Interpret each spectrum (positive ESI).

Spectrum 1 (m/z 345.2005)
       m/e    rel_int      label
    72.082         74  C4H10N+
    86.098         27  C5H12N+
    91.056         11
   151.040         24  C8H7O3+
   159.096         10
   168.099         38
   186.112        100 C9H16NO3+
   199.086         19
   214.104         34
   299.103         26
   299.140         10
   313.038         12
   327.078         14
   327.093         15
Annotation: Tentative composition C16H29N2O6+. Confidence 0.57. Retention 820 s.

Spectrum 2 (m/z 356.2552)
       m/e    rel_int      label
    70.066         35   C4H8N+
    72.082         16  C4H10N+
    84.045          9  C4H6NO+
    86.097         48  C5H12N+
   115.053          5
   116.071          5 C5H10NO2+
   129.076         11
   144.101        100 C7H14NO2+
   185.168         16
   197.129         26 C10H17N2O2+
   220.066          7
   249.100          6
   254.126          7
   310.128         10
Annotation: Ion C18H34N3O4+, likely [M+H]+ of C18H33N3O4; structure open. Class: Carboxylic acids and derivatives. Confidence 0.83. Retention 814 s.
Possible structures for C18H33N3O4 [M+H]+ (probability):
- CCOC(=O)C1CCCN1C(=O)C(NC(=O)C(N)C(C)C)C(C)CC (in silico): 10%
- CCOC(=O)C1CCCN1C(=O)C(NC(=O)C(N)CC(C)C)C(C)C (in silico): 3%
- CCOC(=O)C1CCCN1C(=O)C(CC(C)C)NC(=O)C(N)C(C)C (in silico): 3%
- not listed: 84%

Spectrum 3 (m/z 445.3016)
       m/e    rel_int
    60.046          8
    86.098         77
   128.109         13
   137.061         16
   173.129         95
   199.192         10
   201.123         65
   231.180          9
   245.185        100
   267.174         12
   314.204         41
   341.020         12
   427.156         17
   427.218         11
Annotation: Low-mass fragments fit 137.061 C8H9O2+, 86.098 C5H12N+. Retention 815 s.

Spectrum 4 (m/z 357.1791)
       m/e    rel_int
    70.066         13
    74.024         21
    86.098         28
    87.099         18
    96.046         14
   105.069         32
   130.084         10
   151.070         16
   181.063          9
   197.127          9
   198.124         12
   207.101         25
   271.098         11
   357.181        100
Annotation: Low-mass fragments fit 86.098 C5H12N+, 74.024 C2H4NO2+, 70.066 C4H8N+. Retention 817 s.

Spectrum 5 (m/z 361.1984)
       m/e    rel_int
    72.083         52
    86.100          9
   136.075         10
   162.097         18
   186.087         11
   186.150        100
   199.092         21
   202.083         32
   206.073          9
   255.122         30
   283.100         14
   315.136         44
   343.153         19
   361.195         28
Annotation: Tentative composition C17H25N6O3+. This spectrum alone may not be enough to confirm it. Retention 812 s.

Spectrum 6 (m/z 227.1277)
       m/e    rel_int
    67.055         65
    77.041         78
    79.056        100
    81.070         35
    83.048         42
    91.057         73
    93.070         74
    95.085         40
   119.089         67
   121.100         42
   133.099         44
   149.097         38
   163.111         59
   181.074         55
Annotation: Ion formula C12H19O4+; adduct and structure open. Much of the strong signal is not assigned to this ion. Retention 814 s.

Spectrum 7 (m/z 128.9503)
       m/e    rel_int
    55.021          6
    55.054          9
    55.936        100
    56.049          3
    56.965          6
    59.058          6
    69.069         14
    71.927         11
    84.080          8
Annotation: Reads as inorganic or metal-containing ion. Confidence 0.80. Retention 813 s.

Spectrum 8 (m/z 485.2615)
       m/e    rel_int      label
    84.045         21  C4H6NO+
    86.098        100
   120.083         11
   129.063          8
   132.102         15 C6H14NO2+
   152.061         10
   189.042          8 C8H5N4O2+
   213.090         12
   241.083         24 C10H13N2O5+
   245.186         59 C12H25N2O3+
   354.150         12
   354.168         52
   467.230          7
   467.254         22 C22H35N4O7+ loss of H2O
Annotation: Ion formula C22H37N4O8+; adduct and structure open. Class: Polypeptides. Confidence 0.96. Retention 813 s.

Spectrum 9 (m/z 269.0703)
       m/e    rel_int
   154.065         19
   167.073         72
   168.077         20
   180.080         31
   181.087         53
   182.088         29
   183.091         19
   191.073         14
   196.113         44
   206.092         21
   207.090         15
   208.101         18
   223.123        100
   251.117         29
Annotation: Probably not a sample metabolite as such: calcium adduct ion, CaC8H20NO4Cl+. Confidence 0.56. Retention 817 s.

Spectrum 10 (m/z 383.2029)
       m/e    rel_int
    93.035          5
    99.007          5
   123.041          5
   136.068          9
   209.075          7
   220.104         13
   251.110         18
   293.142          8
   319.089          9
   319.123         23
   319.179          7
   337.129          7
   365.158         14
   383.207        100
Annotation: No confident match or formula. Retention 818 s.

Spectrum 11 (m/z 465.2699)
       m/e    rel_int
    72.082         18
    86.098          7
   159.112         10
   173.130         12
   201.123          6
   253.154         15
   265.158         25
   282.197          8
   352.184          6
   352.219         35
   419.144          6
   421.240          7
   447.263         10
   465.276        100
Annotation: Neutral losses: H2O to 447.263. Low-mass fragments fit 72.082 C4H10N+. Retention 817 s.

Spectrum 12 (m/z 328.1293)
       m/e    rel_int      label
   127.050         17 C5H7N2O2+
   130.067         33   C9H8N+
   143.071         28 C7H11O3+
   144.081         64 C10H10N+
   154.065         83  C11H8N+
   156.086         30
   169.078         17
   171.091        100 C11H11N2+
   182.056         62 C7H8N3O3+
   192.090         23 C10H12N2O2+•
   199.080         26
   282.117         27
   292.103         22
   310.113         26
Annotation: Ion C17H18N3O4+, likely [M+H]+ of C17H17N3O4; structure open. Confidence 0.78. Retention 813 s.

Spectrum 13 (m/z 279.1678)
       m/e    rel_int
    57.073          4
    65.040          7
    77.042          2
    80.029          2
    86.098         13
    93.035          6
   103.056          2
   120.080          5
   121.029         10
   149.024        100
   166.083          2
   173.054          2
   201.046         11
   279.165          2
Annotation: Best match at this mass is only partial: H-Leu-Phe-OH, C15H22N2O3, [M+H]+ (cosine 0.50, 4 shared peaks). Retention 820 s.

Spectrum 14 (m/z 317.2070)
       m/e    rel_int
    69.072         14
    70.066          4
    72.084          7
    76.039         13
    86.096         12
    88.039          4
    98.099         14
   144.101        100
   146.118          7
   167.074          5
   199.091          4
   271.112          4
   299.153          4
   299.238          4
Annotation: Tentative composition C15H29N2O5+. This spectrum alone may not be enough to confirm it. Retention 814 s.

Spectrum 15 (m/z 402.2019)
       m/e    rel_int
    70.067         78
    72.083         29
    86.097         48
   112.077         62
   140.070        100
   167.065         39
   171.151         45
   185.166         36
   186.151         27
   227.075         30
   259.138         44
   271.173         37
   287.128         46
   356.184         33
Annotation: Low-mass fragments fit 112.077 C6H10NO+, 86.097 C5H12N+. Retention 818 s.

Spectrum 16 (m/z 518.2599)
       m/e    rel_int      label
    84.045         23  C4H6NO+
    86.097         98  C5H12N+
   120.083         28
   129.064         48
   166.085         46
   200.067         26 C7H10N3O4+
   212.110         22
   240.098        100 C10H14N3O4+
   279.163         41 C19H21NO+•
   325.190         75
   353.182         70 C16H25N4O5+
   372.202         47
   397.104         16
   500.210         32
Annotation: Tentative composition C25H36N5O7+. Confidence 0.63. Retention 813 s.

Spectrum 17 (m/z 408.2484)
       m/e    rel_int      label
    72.083          5
    86.099          5
    96.045         13  C5H6NO+
   143.081          6 C6H11N2O2+
   154.123         11 C9H16NO+
   182.116          4
   211.144          9 C11H19N2O2+
   249.158         29
   277.160          3 C20H21O+
   295.162          7
   295.178          5 C16H25NO4+•
   315.120          4
   390.173          4
   408.249        100 precursor
Annotation: Ion C21H34N3O5+, likely [M+H]+ of C21H33N3O5; structure open. Confidence 0.78. Retention 819 s.

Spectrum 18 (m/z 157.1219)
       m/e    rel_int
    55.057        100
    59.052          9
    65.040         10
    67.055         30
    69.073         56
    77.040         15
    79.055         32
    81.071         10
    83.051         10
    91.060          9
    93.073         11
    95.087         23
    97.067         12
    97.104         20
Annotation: Ion formula C9H17O2+; adduct and structure open. This scan alone may not settle the call. Much of the strong signal is not assigned to this ion. Retention 816 s.

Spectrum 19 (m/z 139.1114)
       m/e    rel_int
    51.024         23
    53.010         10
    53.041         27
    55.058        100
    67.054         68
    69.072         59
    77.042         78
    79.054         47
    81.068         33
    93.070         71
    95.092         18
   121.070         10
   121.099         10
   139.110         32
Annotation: Ion formula C9H15O+; adduct and structure open. Much of the strong signal is not assigned to this ion. Retention 816 s.

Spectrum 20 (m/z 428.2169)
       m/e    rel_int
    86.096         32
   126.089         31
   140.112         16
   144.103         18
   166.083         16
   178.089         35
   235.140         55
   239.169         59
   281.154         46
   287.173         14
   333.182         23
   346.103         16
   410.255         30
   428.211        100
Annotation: Low-mass fragments fit 144.103 C7H14NO2+, 86.096 C5H12N+. Retention 820 s.

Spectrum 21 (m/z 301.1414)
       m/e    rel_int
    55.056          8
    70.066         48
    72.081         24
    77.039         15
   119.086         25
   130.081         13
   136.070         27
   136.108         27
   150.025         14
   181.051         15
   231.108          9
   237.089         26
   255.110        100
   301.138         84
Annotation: Low-mass fragments fit 119.086 C9H11+, 77.039 C6H5+, 72.081 C4H10N+, 70.066 C4H8N+. Retention 819 s.

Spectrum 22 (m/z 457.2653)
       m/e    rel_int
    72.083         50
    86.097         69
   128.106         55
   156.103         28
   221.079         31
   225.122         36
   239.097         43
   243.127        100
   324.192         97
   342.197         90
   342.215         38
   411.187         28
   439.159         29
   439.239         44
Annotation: Low-mass fragments fit 156.103 C8H14NO2+, 86.097 C5H12N+. Retention 814 s.

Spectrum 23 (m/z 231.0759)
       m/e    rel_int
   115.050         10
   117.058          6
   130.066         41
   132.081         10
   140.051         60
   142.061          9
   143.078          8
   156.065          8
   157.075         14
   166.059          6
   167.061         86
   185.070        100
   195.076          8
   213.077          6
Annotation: Tentative composition C12H11N2O3+. This spectrum alone may not be enough to confirm it. Retention 816 s.

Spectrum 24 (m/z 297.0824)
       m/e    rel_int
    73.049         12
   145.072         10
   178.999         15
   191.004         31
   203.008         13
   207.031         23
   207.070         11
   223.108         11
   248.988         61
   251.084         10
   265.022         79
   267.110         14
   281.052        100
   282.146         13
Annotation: Reads as siloxane background ion. Confidence 0.95. Retention 815 s.

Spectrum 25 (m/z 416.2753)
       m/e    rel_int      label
    69.071          9    C5H9+
    76.042          3
    86.098         16  C5H12N+
    98.098         13
   144.102        100 C7H14NO2+
   189.122          3
   200.128          6 C10H18NO3+
   223.068          5
   228.122          3
   245.189          7 C17H25O+
   257.187         43 C13H25N2O3+
   274.099          3
   285.178          5
   323.148          3
Annotation: Tentative composition C20H38N3O6+. Confidence 0.69. Retention 814 s.

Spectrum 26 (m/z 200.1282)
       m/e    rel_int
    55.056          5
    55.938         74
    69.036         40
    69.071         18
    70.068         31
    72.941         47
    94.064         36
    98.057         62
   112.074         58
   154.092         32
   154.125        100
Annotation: Ion formula C10H18NO3+; adduct and structure open. Much of the strong signal is not assigned to this ion. Retention 818 s.

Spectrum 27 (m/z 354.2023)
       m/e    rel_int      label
    70.066         53   C4H8N+
    72.085          9
    84.045          5  C4H6NO+
    86.099          5
   120.089         10
   132.102          5 C6H14NO2+
   144.101        100 C7H14NO2+
   183.111         33
   183.146          9
   183.162          5
   195.118         12  C15H15+
   211.112          5 C15H15O+
   251.101         11
   308.143          6
Annotation: Ion C17H28N3O5+, likely [M+H]+ of C17H27N3O5; structure open. Class: Carboxylic acids and derivatives. Confidence 0.76. Retention 815 s.
Possible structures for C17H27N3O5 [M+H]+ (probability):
- CCOC(=O)C1CCCN1C(=O)C(NC(=O)C1CCC(=O)N1)C(C)C (in silico): 14%
- not listed: 86%

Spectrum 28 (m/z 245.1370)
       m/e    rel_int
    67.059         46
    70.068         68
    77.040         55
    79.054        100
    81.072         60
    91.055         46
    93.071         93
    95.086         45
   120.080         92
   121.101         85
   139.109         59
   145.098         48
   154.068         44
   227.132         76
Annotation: Low-mass fragments fit 95.086 C7H11+, 93.071 C7H9+, 91.055 C7H7+, 79.054 C6H7+. Retention 814 s.

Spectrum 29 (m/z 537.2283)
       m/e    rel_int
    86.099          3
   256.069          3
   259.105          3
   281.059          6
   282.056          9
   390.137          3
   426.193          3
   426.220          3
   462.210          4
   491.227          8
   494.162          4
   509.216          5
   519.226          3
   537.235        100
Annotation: Neutral losses: CH2O2 to 491.227. Retention 818 s.

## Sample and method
Source given for the study: vinegar
MS platform: Agilent 5977B,  TripleTOF5600
Material: commercial vinegar
Data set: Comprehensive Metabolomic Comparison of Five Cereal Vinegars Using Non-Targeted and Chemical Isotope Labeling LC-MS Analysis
Tags: GC-MS, LC-MS
Accession: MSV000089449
